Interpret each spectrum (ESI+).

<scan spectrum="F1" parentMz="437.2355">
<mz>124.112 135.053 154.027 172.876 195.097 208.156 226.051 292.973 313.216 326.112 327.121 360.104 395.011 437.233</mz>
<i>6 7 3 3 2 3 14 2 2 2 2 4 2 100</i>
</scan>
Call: Ion formula probably C18H38NaO10+. Another ion of the same compound would help confirm this. Retention time: 3.0 min.

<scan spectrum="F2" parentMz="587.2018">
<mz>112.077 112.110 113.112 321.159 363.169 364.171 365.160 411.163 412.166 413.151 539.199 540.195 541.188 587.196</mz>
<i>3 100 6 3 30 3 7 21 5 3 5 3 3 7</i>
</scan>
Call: Tentative formulas, best first: C32H31N2O9+, score 0.10. Small ions: 112.110 C7H14N+. Retention time: 3.1 min.

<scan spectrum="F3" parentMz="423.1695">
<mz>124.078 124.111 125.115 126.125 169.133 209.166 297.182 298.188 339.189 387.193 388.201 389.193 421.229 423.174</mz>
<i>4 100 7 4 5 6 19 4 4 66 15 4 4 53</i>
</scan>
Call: Losses from the precursor: HCl to 387.193. Small ions: 124.111 C8H14N+. Retention time: 3.4 min.

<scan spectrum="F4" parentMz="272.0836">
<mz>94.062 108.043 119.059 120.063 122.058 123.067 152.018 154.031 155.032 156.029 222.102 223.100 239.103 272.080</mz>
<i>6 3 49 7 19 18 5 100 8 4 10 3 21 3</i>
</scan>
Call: [M+H]+ of C14H13N3OS; best candidate, uncertain: Cc1c(CSc2nc3ccccc3[nH]2)[nH]ccc1=O. Class: Benzimidazoles. Retention time: 3.7 min.
Possible structures for C14H13N3OS [M+H]+ (probability): 0.69 Cc1c(CSc2nc3ccccc3[nH]2)[nH]ccc1=O | 0.31 other
Peak assignments: 119.059 = C7H7N2+ loss of C7H7NOS | 122.058 = C7H8NO+ loss of C7H6N2S | 123.067 = C7H9NO+• | 154.031 = C7H8NOS+ loss of C7H6N2 | 222.102 = C14H12N3+ loss of H2OS | 239.103 = C14H13N3O+• | 272.080 = C14H14N3OS+ (precursor)

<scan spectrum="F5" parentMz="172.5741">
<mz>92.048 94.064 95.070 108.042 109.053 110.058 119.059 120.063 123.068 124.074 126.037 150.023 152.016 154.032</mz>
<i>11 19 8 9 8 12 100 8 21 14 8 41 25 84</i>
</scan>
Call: Unknown. Retention time: 3.7 min.

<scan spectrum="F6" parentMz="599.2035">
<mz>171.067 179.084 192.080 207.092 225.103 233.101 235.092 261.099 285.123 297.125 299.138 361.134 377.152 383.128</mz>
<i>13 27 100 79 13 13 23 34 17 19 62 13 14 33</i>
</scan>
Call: Ion C28H32ClN6O7+, likely [M+H]+ of C28H31ClN6O7; structure open. Class: Benzene and substituted derivatives. Retention time: 4.6 min.
Possible structures for C28H31ClN6O7 [M+H]+ (probability): 0.41 losartan n2-glucuronide, CCCCc1nc(Cl)c(CO)n1Cc1ccc(-c2ccccc2-c2nnn(C3OC(C(=O)O)C(O)C(O)C3O)n2)cc1 | 0.27 CCCCc1nc(Cl)c(CO)n1Cc1ccc(-c2ccccc2-c2nnnn2C2OC(C(=O)O)C(O)C(O)C2O)cc1 | 0.03 CCCCc1nc(Cl)c(COC2OC(C(=O)O)C(O)C(O)C2O)n1Cc1ccc(-c2ccccc2-c2nn[nH]n2)cc1 | 0.29 other
Peak assignments: 171.067 = C8H12ClN2+ | 179.084 = C14H11+ | 192.080 = C14H10N+ | 207.092 = C13H16Cl+ | 225.103 = C13H18ClO+ | 297.125 = C22H17O+

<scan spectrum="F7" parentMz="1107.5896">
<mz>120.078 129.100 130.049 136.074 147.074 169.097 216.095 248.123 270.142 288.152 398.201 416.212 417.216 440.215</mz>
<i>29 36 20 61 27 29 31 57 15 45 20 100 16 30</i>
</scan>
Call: Small ions: 147.074 C5H11N2O3+, 130.049 C5H8NO3+. Retention time: 5.6 min.

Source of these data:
Source: Homo sapiens
Mass spectrometer: maXis
Material: plasma
Study: S aureus infection biomarkers
MassIVE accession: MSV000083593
